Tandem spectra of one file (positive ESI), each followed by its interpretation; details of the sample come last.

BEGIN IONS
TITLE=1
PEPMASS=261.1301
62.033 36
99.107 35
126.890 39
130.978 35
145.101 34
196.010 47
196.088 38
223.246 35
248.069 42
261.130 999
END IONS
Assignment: Best ion formula, uncertain: C10H22NaO6+. Another ion of the same compound would help confirm this. tR 1.1 min. Collision energy 35.

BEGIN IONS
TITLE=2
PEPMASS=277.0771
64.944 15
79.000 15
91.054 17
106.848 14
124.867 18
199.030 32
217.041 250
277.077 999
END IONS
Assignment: Best ion formula, uncertain: C18H14OP+. Another ion of the same compound would help confirm this. tR 1.4 min. Collision energy 35.

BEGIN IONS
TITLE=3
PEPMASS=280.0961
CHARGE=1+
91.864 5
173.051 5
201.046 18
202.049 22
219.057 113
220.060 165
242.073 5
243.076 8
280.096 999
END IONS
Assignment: Reads as calcium adduct ion (CaC11H18N3O3+). Confidence 0.67. tR 1.5 min. Collision energy 35.

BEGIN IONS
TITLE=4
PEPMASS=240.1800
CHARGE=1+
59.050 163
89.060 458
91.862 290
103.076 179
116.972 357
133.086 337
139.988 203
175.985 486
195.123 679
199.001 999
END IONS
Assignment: Ion C10H26NO5+, likely [M+NH4]+ of C10H22O5; structure open. Much of the strong signal is not assigned to this ion. tR 1.5 min. Collision energy 35.

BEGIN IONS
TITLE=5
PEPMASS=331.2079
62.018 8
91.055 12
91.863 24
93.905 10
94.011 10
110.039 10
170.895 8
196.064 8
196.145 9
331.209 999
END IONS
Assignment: Best ion formula, uncertain: C15H32NaO6+. Another ion of the same compound would help confirm this. tR 1.4 min. Collision energy 35.

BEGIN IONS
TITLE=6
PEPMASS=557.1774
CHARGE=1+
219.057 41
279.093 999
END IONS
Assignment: The ion is C36H31O2P2+. Another ion of the same compound would help confirm this. tR 1.3 min. Collision energy 35.

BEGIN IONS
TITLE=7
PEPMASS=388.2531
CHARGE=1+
89.060 999 C4H9O2+
91.055 106 C7H7+
91.861 78
91.864 113
130.086 167
133.086 948 C6H13O3+
177.112 352 C8H17O4+
283.174 70 C12H27O7+
327.202 67 C14H31O8+ (C2H7NO lost)
371.227 688 C16H35O9+ (NH3 lost)
END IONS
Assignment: Likely Octaethylene glycol, OCCOCCOCCOCCOCCOCCOCCOCCO (C16H34O9, [M+NH4]+). Confidence 0.88. tR 1.3 min. Collision energy 35.
Possible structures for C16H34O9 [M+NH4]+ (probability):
Octaethylene glycol, OCCOCCOCCOCCOCCOCCOCCOCCO (88%)
other (12%)

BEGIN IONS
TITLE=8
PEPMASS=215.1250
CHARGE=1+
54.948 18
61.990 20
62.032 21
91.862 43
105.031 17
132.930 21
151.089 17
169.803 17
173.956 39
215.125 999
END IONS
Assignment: The ion is C9H20NaO4+. Another ion of the same compound would help confirm this. tR 1.2 min. Collision energy 35.

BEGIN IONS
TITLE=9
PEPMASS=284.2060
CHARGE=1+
57.071 178 C4H9+
58.066 60
60.081 999
71.086 133 C5H11+
85.102 75 C6H13+
END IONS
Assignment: Best ion formula, uncertain: C12H30NO6+. This spectrum alone may not be enough to confirm it. Confidence 0.80. The spectrum may be mixed. tR 1.2 min. Collision energy 35.

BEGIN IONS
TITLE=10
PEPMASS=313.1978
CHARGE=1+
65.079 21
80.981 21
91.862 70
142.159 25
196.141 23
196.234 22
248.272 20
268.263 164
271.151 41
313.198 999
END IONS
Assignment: Best ion formula, uncertain: C15H30NaO5+. A better scan would help confirm this. tR 1.3 min. Collision energy 35.

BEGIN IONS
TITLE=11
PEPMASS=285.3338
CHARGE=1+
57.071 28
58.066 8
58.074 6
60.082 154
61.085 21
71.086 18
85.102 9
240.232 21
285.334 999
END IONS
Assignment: Ion C19H42N+, likely [M]+ of C19H42N; structure open. Class: Organonitrogen compounds. What was isolated is the M+1 isotope of that ion. Confidence 0.91. tR 1.3 min. Collision energy 35.

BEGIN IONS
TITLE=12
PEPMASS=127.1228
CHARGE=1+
58.066 39 C3H8N+ (C4H7N lost)
84.081 578 C5H10N+ (C2H5N lost)
86.097 19
91.863 19
127.123 999 precursor
END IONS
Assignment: Ion C7H15N2+, likely [M+H]+ of C7H14N2; structure open. Confidence 0.72. tR 1.3 min. Collision energy 35.

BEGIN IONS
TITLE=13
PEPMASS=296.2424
59.050 287 C3H7O+
87.045 35
117.091 339 C6H13O2+
175.133 103
186.995 30
251.185 999 C12H27O5+ (C2H7N lost)
279.093 50
END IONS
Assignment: Best ion formula, uncertain: C14H34NO5+. Confidence 0.71. tR 1.2 min. Collision energy 35.
Possible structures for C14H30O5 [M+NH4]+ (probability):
CCOCC(C)OCC(C)OCC(C)OCC(C)O (27%)
2-[2-[2-(2-ethoxypropoxy)propoxy]propoxy]propan-1-ol, CCOC(C)COC(C)COC(C)COC(C)CO (8%)
CCOCCCOCCCOCCCOCCCO (in silico) (3%)
other (62%)

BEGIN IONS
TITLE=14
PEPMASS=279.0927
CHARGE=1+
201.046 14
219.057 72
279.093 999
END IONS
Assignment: The ion is C18H16OP+. tR 1.3 min. Collision energy 35.

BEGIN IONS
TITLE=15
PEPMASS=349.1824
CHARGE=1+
58.066 11
91.055 24 C7H7+
91.862 8
119.086 12 C9H11+
256.263 7
281.099 8
349.183 999 precursor
END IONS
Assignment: Likely heptaethylene glycol, OCCOCCOCCOCCOCCOCCOCCO (C14H30O8, [M+Na]+). Class: Organooxygen compounds. Another ion of the same compound would help confirm this. Confidence 0.89. tR 1.3 min. Collision energy 35.

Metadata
Acquired on: Thermo Q Exactive Orbitrap
Run type: blank
Data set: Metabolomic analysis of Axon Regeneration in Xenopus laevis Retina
